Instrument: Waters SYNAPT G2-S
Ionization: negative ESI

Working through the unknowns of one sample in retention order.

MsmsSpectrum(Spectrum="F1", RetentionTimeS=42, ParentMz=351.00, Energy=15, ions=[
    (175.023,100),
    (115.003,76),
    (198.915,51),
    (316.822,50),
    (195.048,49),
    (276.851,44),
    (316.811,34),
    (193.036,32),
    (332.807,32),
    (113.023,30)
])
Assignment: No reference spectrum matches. Formula: undetermined. By mass alone: 115.003 C4H3O4-.

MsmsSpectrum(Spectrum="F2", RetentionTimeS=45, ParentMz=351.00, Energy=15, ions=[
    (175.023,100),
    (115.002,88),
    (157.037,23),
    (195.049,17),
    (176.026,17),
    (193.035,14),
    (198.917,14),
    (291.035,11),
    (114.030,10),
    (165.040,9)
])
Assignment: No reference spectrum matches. Formula: undetermined. By mass alone: 115.002 C4H3O4-.

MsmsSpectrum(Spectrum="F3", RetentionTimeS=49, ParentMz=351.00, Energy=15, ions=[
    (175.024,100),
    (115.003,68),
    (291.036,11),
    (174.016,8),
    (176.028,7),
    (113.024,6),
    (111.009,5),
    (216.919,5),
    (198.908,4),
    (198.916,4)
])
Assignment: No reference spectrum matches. Formula: undetermined. By mass alone: 115.003 C4H3O4-, 113.024 C5H5O3-, 111.009 C5H3O3-.

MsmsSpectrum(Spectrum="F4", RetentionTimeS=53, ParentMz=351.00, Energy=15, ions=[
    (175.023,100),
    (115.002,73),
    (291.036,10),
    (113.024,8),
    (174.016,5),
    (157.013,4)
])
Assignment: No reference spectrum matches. Formula: undetermined. By mass alone: 115.002 C4H3O4-, 113.024 C5H5O3-.

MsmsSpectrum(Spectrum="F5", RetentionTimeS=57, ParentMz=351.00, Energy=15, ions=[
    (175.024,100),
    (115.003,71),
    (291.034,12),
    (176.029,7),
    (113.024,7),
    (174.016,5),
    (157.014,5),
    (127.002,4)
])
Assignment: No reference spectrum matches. Formula: undetermined. By mass alone: 115.003 C4H3O4-, 113.024 C5H5O3-.

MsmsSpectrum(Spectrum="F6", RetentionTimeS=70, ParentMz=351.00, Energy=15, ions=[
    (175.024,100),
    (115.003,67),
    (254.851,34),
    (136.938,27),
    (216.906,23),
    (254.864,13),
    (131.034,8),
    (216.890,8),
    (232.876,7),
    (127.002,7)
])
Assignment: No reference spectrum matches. Formula: undetermined. By mass alone: 115.003 C4H3O4-.

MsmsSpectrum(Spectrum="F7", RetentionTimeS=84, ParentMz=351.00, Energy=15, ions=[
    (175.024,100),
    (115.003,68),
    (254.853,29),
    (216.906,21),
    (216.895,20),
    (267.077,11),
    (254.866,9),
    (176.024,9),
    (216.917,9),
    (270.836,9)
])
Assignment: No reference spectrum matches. Formula: undetermined. By mass alone: 115.003 C4H3O4-.

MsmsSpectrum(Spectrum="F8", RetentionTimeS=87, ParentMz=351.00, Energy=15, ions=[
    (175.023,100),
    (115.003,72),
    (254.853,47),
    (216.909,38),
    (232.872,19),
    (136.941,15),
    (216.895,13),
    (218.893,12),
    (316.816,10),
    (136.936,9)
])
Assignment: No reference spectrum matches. Formula: undetermined. By mass alone: 115.003 C4H3O4-.

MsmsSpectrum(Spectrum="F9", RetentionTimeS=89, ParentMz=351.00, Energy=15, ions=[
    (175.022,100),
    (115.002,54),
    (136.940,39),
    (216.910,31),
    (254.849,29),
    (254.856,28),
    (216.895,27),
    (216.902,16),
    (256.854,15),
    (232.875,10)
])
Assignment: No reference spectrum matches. Formula: undetermined. By mass alone: 115.002 C4H3O4-.

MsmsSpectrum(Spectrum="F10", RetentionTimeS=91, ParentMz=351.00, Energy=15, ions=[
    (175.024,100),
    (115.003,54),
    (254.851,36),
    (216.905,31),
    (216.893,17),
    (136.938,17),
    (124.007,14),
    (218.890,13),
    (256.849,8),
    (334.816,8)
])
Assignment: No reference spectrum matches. Formula: undetermined. By mass alone: 115.003 C4H3O4-.

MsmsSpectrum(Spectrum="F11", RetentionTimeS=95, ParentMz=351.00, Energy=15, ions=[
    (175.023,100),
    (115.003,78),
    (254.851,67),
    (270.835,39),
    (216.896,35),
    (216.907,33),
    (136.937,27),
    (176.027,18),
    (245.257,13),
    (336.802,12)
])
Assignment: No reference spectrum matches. Formula: undetermined. By mass alone: 115.003 C4H3O4-.

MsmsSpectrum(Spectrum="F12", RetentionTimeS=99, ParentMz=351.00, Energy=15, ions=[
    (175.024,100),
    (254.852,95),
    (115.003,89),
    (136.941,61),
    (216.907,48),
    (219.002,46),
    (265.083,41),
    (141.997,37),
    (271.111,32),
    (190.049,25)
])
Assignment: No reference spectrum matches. Formula: undetermined. By mass alone: 115.003 C4H3O4-.

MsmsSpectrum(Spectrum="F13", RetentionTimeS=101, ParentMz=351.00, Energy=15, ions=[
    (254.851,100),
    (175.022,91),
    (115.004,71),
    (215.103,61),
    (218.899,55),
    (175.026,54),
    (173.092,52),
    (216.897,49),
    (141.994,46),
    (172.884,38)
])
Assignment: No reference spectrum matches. Formula: undetermined. By mass alone: 115.004 C4H3O4-.

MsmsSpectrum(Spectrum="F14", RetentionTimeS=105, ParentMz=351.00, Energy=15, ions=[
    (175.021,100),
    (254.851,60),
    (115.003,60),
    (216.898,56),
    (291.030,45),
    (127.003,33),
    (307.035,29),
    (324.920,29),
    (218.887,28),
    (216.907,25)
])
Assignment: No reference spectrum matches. Formula: undetermined. By mass alone: 127.003 C5H3O4-, 115.003 C4H3O4-.

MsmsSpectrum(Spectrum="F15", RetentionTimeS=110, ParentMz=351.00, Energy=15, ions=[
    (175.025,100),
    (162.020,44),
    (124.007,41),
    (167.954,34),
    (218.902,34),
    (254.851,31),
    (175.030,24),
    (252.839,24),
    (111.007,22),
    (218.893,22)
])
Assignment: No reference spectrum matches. Formula: undetermined.

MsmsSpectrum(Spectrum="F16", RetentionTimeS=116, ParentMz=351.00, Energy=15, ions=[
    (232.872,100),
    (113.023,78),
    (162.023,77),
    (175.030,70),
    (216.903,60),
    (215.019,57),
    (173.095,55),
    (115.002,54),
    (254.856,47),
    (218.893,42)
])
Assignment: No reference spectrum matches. Formula: undetermined. By mass alone: 113.023 C5H5O3-. Often a marker: 113.023 (hexuronic acid or hexose fragment); isomers are possible.

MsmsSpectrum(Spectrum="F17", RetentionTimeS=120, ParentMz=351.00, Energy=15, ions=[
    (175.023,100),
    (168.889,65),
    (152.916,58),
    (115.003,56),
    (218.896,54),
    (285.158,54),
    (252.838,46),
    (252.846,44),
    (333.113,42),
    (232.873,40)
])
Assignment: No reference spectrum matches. Formula: undetermined. By mass alone: 115.003 C4H3O4-.

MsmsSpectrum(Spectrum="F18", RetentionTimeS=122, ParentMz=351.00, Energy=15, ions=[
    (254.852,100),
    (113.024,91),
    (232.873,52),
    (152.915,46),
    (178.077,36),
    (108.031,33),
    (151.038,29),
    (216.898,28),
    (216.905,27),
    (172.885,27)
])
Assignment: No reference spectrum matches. Formula: undetermined. By mass alone: 113.024 C5H5O3-. Often a marker: 113.024 (hexuronic acid or hexose fragment); isomers are possible.

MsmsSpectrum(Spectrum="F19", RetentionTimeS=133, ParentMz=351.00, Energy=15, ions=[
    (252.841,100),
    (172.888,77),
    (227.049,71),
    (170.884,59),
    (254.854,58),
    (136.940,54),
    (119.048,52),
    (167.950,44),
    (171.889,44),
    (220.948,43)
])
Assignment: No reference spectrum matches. Formula: undetermined.

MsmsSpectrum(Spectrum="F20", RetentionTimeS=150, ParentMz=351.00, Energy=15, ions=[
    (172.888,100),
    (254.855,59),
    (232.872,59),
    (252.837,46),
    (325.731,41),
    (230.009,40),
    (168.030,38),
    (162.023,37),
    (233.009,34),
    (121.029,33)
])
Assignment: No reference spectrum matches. Formula: undetermined.

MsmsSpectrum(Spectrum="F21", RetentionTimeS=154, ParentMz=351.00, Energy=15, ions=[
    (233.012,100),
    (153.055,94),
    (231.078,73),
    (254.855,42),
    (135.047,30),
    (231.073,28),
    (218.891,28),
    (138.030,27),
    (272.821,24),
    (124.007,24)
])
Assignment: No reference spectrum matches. Formula: undetermined. By mass alone: 138.030 C5H4N3O2-.

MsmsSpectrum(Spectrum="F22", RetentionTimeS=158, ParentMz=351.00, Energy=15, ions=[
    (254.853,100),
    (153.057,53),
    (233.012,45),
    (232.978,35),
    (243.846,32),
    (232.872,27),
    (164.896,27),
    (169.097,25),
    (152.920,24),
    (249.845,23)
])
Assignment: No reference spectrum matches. Formula: undetermined.

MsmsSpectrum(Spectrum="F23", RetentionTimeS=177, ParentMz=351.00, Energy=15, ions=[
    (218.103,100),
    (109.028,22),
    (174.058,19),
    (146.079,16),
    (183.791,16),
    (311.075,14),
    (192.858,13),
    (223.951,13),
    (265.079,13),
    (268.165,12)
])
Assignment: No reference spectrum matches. Formula: undetermined.

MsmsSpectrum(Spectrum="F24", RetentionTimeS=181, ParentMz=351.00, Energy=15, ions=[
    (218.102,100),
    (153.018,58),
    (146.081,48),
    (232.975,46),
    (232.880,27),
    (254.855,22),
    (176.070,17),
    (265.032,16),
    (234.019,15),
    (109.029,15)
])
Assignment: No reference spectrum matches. Formula: undetermined. By mass alone: 146.081 C6H12NO3-.

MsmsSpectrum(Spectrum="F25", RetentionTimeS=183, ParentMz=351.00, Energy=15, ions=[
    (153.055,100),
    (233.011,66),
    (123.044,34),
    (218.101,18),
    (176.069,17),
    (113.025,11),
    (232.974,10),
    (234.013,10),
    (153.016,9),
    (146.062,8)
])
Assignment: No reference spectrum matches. Formula: undetermined. By mass alone: 113.025 C5H5O3-.

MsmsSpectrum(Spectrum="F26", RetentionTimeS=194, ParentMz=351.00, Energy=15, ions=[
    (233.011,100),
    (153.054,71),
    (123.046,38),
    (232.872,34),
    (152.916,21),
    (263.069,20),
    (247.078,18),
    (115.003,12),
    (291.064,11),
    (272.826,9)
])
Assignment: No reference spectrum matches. Formula: undetermined. By mass alone: 123.046 C7H7O2-, 115.003 C4H3O4-.

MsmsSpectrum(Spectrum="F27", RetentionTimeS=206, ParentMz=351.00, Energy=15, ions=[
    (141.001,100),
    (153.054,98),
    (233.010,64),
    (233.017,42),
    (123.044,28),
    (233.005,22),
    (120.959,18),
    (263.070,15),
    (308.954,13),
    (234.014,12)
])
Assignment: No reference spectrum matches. Formula: undetermined.

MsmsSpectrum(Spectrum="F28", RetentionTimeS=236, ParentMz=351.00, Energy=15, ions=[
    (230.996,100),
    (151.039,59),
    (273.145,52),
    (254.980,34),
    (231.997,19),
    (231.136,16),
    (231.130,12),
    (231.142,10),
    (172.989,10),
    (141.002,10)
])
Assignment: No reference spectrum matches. Formula: undetermined.

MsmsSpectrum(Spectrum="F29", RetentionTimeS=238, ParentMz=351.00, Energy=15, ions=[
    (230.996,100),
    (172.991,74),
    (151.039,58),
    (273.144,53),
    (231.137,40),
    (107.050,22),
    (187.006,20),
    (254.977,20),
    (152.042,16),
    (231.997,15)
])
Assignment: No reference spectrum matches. Formula: undetermined. By mass alone: 107.050 C7H7O-.

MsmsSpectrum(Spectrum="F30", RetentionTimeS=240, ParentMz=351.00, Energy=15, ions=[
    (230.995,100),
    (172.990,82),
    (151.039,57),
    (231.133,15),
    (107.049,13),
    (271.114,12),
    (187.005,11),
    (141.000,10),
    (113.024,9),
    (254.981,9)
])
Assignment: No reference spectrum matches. Formula: undetermined. By mass alone: 113.024 C5H5O3-.

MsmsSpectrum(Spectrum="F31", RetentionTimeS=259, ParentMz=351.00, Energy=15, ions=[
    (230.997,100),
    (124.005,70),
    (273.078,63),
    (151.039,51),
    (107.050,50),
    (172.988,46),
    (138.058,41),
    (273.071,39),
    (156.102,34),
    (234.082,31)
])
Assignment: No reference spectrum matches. Formula: undetermined.

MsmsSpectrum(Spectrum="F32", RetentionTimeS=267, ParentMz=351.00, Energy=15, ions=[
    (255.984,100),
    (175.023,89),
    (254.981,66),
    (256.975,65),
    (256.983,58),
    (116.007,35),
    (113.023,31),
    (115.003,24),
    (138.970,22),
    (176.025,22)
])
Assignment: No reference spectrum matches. Formula: undetermined. By mass alone: 115.003 C4H3O4-, 113.023 C5H5O3-. Often a marker: 113.023 (hexuronic acid or hexose fragment); isomers are possible.

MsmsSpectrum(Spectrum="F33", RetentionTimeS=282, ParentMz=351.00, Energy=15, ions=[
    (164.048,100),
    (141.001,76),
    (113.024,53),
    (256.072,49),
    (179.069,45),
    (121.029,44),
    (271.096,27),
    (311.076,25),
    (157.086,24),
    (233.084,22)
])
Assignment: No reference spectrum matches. Formula: undetermined. By mass alone: 113.024 C5H5O3-. Often a marker: 113.024 (hexuronic acid or hexose fragment); isomers are possible.

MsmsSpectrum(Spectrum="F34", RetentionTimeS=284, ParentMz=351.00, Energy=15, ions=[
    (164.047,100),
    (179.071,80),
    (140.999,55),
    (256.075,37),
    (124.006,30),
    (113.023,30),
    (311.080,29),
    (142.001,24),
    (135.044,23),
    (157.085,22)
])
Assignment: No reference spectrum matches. Formula: undetermined.
